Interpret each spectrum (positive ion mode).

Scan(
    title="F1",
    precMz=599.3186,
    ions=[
    (91.053, 9, "C7H7+"),
    (109.099, 8),
    (121.098, 13),
    (122.062, 9),
    (135.119, 8),
    (155.008, 28),
    (156.013, 6),
    (173.018, 7),
    (184.072, 10),
    (265.254, 11, "C18H33O+"),
    (268.225, 8),
    (339.292, 100, "C21H39O3+"),
    (340.297, 20),
    (516.315, 7)
]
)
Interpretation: Ion C27H52O12P+, likely [M+H]+ of C27H51O12P; structure open. This scan alone may not settle the call. Estimated probability 0.88. Observed at 393 s.

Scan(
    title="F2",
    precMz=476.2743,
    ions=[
    (95.081, 16),
    (109.103, 16),
    (120.968, 35, "C2H2O4P+"),
    (176.992, 13, "C3H7NaO5P+"),
    (195.001, 55),
    (313.231, 9),
    (313.274, 88, "C19H37O3+"),
    (314.277, 14),
    (337.270, 17, "C19H38NaO3+"),
    (339.289, 36, "C19H40NaO3+"),
    (415.214, 14),
    (433.230, 100, "C19H39NaO7P+ (loss of C2H5N)"),
    (434.222, 14, "C18H38NNaO7P+ (loss of C3H6)"),
    (449.197, 12)
]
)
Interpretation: A weak lead: LPE 16:0, C21H44NO7P, [M+Na]+. Estimated probability 0.61. Observed at 397 s.

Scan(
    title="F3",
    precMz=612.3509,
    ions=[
    (86.062, 5),
    (122.061, 13, "C7H8NO+"),
    (140.071, 25, "C7H10NO2+"),
    (158.081, 41, "C7H12NO3+"),
    (176.091, 32, "C7H14NO4+"),
    (220.036, 15, "C7H11NO5P+"),
    (276.062, 5, "C10H15NO6P+"),
    (294.072, 8, "C10H17NO7P+"),
    (339.290, 100, "C21H39O3+"),
    (340.292, 26),
    (341.299, 5),
    (540.314, 9),
    (558.321, 8, "C28H49NO8P+ (loss of 3 H2O)"),
    (559.328, 5, "C25H52O11P+ (loss of C3H3N)")
]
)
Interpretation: Tentative composition C28H55NO11P+. Estimated probability 0.71. Observed at 398 s.

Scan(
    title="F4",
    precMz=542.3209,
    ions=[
    (84.080, 4, "C5H10N+"),
    (104.107, 24, "C5H14NO+"),
    (105.109, 4),
    (129.103, 9),
    (146.983, 11, "C4H4O4P+"),
    (184.072, 100, "C5H15NO4P+"),
    (185.167, 4),
    (483.258, 5)
]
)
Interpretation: Likely the lipid LPC 20:5 (C28H48NO7P, [M+H]+). Estimated probability 0.79. Observed at 399 s.

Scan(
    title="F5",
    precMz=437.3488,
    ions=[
    (155.009, 5),
    (175.119, 4, "C6H15N4O2+"),
    (266.283, 100, "C18H36N+"),
    (267.287, 18),
    (284.295, 24, "C18H38NO+"),
    (437.349, 4, "precursor")
]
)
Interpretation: Ion C24H45N4O3+, likely [M+H]+ of C24H44N4O3; structure open. This scan alone may not settle the call. Estimated probability 0.89. Observed at 405 s.

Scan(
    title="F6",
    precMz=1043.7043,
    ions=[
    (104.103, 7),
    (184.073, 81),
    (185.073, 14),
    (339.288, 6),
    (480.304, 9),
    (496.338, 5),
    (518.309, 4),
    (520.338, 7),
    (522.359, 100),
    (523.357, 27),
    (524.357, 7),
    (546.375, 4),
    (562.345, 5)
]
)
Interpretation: The ion is C52H105N2O14P2+. Much of the strong signal is not assigned to this ion. Observed at 405 s.

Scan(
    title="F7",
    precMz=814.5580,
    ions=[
    (104.108, 47, "C5H14NO+"),
    (136.080, 8),
    (184.074, 24),
    (282.279, 86, "C18H36NO+"),
    (283.283, 20),
    (300.292, 15, "C18H38NO2+"),
    (313.278, 12),
    (459.253, 64),
    (460.252, 10),
    (485.273, 9),
    (518.324, 100, "C26H49NO7P+"),
    (519.330, 20),
    (520.324, 15),
    (544.343, 29)
]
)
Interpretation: Tentative composition C44H81NO10P+. Estimated probability 0.79. Observed at 408 s.

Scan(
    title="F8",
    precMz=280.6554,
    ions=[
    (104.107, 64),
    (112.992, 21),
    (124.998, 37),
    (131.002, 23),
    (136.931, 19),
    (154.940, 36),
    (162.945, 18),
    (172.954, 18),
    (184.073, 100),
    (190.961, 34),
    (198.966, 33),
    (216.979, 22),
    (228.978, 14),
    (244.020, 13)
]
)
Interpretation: No confident match or formula. Observed at 409 s.

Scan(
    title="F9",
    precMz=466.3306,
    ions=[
    (95.086, 4, "C7H11+"),
    (98.983, 11, "H4O4P+"),
    (155.012, 12),
    (173.023, 4),
    (271.266, 4, "C17H35O2+"),
    (292.299, 24, "C20H38N+"),
    (293.307, 8),
    (296.296, 34, "C19H38NO+"),
    (297.305, 4),
    (327.291, 100, "C20H39O3+"),
    (328.295, 8)
]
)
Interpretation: Ion C23H49NO6P+, likely [M+H]+ of C23H48NO6P; structure open. This scan alone may not settle the call. Estimated probability 0.72. Observed at 412 s.

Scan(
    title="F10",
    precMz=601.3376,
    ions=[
    (98.985, 10, "H4O4P+"),
    (155.011, 23),
    (173.022, 4),
    (261.040, 6, "C13H9O6+"),
    (335.078, 4),
    (341.306, 100, "C21H41O3+"),
    (342.311, 24)
]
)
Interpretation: Likely the lipid LPI 18:0 (C27H53O12P, [M+H]+). Estimated probability 0.77. Observed at 421 s.

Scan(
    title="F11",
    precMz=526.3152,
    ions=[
    (95.086, 7, "C7H11+"),
    (97.101, 8, "C7H13+"),
    (98.984, 6, "H4O4P+"),
    (104.107, 11, "C5H14NO+"),
    (109.102, 10, "C8H13+"),
    (125.000, 6, "C2H6O4P+"),
    (173.021, 9, "C3H10O6P+"),
    (184.073, 33, "C5H15NO4P+"),
    (185.076, 8),
    (267.265, 6),
    (285.279, 12, "C18H37O2+"),
    (341.306, 100, "C21H41O3+"),
    (342.310, 34),
    (354.300, 10, "C21H40NO3+")
]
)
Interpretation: A weak lead: LPS 18:0, C24H48NO9P, [M+H]+. Estimated probability 0.55. Observed at 422 s.

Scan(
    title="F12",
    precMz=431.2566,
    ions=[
    (112.087, 7),
    (113.000, 100, "CH6O4P+"),
    (131.084, 9, "C10H11+"),
    (133.105, 7),
    (145.065, 7, "C10H9O+"),
    (169.027, 66),
    (170.028, 10),
    (183.117, 6, "C14H15+"),
    (224.240, 10),
    (242.180, 7),
    (260.203, 14),
    (262.209, 7),
    (428.393, 33),
    (429.388, 18)
]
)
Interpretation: Tentative composition C22H40O6P+. This ion alone may not settle the call. Estimated probability 0.68. Observed at 423 s.

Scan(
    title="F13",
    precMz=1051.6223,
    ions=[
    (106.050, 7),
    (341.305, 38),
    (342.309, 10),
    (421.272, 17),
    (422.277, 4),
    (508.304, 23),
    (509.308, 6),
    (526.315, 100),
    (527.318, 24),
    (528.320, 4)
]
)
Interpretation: The ion is C48H97N2O18P2+. Much of the strong signal is not assigned to this ion. Observed at 427 s.

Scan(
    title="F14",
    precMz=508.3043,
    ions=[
    (86.098, 13),
    (88.037, 11),
    (98.987, 9),
    (104.108, 26, "C5H14NO+"),
    (124.997, 6),
    (154.998, 5),
    (155.012, 6),
    (181.029, 7),
    (184.037, 7),
    (184.073, 100, "C5H15NO4P+"),
    (185.075, 5),
    (195.009, 4),
    (228.978, 5),
    (477.229, 5)
]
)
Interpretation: Ion C24H47NO8P+, likely [M+H]+ of C24H46NO8P; structure open. Estimated probability 0.81. Observed at 429 s.

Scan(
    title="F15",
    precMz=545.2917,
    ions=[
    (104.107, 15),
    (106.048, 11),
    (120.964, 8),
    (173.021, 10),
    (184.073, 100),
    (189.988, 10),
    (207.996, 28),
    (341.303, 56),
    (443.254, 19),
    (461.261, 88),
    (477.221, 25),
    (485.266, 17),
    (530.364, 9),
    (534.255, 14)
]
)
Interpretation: Mass differences fit C2H4O2 to 485.266. Fragments with one fitting formula: 106.048 C3H8NO3+, 104.107 C5H14NO+. Observed at 430 s.

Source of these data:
Sample origin: Mus musculus
Mass spectrometer: maXis
Preparation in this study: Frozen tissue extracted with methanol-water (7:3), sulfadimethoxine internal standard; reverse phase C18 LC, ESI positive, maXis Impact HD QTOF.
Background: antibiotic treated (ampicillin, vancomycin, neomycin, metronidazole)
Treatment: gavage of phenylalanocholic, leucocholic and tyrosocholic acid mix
Material: duodenum
Health: healthy
Method: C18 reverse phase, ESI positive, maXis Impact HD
Extract: methanol-water (7:3)
Project: Antibiotic Mice All Tissue
Tags: Antibiotics, Bile Acids, Mice tissue
